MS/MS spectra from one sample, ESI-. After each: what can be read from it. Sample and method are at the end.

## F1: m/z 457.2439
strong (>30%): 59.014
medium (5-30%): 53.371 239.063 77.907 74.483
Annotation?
Ion formula probably C23H37O9-. A better scan would help confirm this. The spectrum may be mixed. Retention 8.3 min. CE 30.

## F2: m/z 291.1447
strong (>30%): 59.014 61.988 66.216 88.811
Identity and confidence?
Ion formula C13H23O7-; adduct and structure open. This ion alone may not settle the call. Much of the strong signal is not assigned to this ion. The spectrum may be mixed. Retention 8.3 min. CE 30.

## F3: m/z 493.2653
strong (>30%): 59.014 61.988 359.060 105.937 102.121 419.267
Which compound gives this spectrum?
Ion formula probably C23H41O11-. This ion alone may not settle the call. Much of the strong signal is not assigned to this ion. The spectrum may be mixed. Retention 8.3 min. CE 30.

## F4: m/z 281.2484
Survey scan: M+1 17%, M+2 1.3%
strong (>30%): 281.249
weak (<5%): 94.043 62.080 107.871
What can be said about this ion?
Ion formula probably C18H33O2-. A better scan would help confirm this. Retention 8.3 min. CE 30.

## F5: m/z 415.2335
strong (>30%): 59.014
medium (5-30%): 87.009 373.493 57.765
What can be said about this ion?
Ion formula C21H35O8-; adduct and structure open. The spectrum may be mixed. Retention 8.3 min. CE 30.

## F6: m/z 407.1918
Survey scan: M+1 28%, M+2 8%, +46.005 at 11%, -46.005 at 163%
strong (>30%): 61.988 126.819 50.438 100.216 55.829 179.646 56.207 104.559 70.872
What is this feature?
Ion formula probably C18H31O10-. A better scan would help confirm this. Much of the strong signal is not assigned to this ion. Retention 8.3 min. CE 30.

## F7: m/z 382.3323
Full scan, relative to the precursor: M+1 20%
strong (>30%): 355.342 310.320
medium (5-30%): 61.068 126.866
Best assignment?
Ion formula C23H44NO3-; adduct and structure open. A better scan would help confirm this. Much of the strong signal is not assigned to this ion. Retention 8.3 min. CE 30.

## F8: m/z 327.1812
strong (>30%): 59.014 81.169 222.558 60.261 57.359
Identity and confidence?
Ion formula C17H27O6-; adduct and structure open. A better scan would help confirm this. The spectrum may be mixed. Retention 8.3 min. CE 30.

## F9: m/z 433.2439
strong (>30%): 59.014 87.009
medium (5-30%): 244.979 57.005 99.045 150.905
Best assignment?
Ion formula probably C21H37O9-. The spectrum may be mixed. Retention 8.3 min. CE 30.

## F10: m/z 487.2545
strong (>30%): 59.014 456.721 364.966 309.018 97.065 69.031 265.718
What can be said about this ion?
Ion formula probably C24H39O10-. A better scan would help confirm this. Much of the strong signal is not assigned to this ion. The spectrum may be mixed. Retention 8.3 min. CE 30.

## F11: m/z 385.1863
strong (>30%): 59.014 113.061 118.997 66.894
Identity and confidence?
Ion formula probably C19H29O8-. The spectrum may be mixed. Retention 8.3 min. CE 30.

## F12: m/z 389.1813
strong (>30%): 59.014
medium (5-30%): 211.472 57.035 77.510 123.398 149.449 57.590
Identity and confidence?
Ion formula C18H29O9-; adduct and structure open. The spectrum may be mixed. Retention 8.3 min. CE 30.

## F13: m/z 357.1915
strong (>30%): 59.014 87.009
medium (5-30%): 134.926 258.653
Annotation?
Ion formula C18H29O7-; adduct and structure open. A better scan would help confirm this. The spectrum may be mixed. Retention 8.3 min. CE 30.

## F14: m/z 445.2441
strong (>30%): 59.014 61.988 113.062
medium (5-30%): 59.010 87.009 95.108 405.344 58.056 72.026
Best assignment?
Ion formula probably C22H37O9-. A better scan would help confirm this. Much of the strong signal is not assigned to this ion. The spectrum may be mixed. Retention 8.3 min. CE 30.

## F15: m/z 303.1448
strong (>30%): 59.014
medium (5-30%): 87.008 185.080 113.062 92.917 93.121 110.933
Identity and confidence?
Ion formula C14H23O7-; adduct and structure open. A better scan would help confirm this. The spectrum may be mixed. Retention 8.3 min. CE 30.

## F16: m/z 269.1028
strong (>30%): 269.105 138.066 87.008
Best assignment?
Ion formula probably C13H17O6-. This ion alone may not settle the call. The spectrum may be mixed. Retention 8.3 min. CE 30.

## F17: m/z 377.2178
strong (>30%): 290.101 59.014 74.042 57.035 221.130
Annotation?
Ion formula probably C18H33O8-. A better scan would help confirm this. The spectrum may be mixed. Retention 8.3 min. CE 30.

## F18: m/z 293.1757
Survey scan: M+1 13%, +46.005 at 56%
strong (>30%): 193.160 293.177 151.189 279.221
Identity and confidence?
Ion formula probably C17H25O4-. Retention 8.3 min. CE 30.

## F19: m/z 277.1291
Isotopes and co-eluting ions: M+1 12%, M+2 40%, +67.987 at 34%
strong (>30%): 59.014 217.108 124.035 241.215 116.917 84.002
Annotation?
Ion formula probably C12H21O7-. Retention 8.3 min. CE 30.

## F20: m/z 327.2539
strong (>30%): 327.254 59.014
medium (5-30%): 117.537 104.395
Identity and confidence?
Ion formula C19H35O4-; adduct and structure open. A better scan would help confirm this. The spectrum may be mixed. Retention 8.3 min. CE 30.

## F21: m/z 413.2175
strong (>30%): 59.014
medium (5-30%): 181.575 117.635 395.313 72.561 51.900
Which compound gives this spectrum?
Ion formula probably C21H33O8-. Much of the strong signal is not assigned to this ion. The spectrum may be mixed. Retention 8.3 min. CE 30.

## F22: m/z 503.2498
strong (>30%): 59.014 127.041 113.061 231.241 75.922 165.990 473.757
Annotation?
Ion formula probably C24H39O11-. This ion alone may not settle the call. The spectrum may be mixed. Retention 8.3 min. CE 30.

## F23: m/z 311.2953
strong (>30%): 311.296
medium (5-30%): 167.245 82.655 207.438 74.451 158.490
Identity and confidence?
Ion formula probably C20H39O2-. A better scan would help confirm this. The spectrum may be mixed. Retention 8.4 min. CE 30.

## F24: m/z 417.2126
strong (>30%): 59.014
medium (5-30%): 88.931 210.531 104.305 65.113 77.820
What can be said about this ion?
Ion formula C20H33O9-; adduct and structure open. A better scan would help confirm this. The spectrum may be mixed. Retention 8.4 min. CE 30.

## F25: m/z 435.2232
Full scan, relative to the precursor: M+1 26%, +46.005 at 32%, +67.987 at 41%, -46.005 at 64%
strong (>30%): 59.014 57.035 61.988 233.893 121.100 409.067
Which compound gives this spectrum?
Ion formula probably C20H35O10-. A better scan would help confirm this. Much of the strong signal is not assigned to this ion. Retention 8.4 min. CE 30.

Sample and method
Source: Caenorhabditis elegans
Acquired on: Thermo Orbitrap ID-X Tribrid
Study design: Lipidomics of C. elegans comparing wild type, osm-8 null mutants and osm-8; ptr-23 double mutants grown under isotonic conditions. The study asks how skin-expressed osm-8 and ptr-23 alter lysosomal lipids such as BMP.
Material: whole worms (day 1 adults)
Time: day 1 adult
Medium: NGM plates with OP50, 51 mM NaCl
Genotype: osm-8(dr170) mutant
Method: negative mode lipidomics, C18
Study: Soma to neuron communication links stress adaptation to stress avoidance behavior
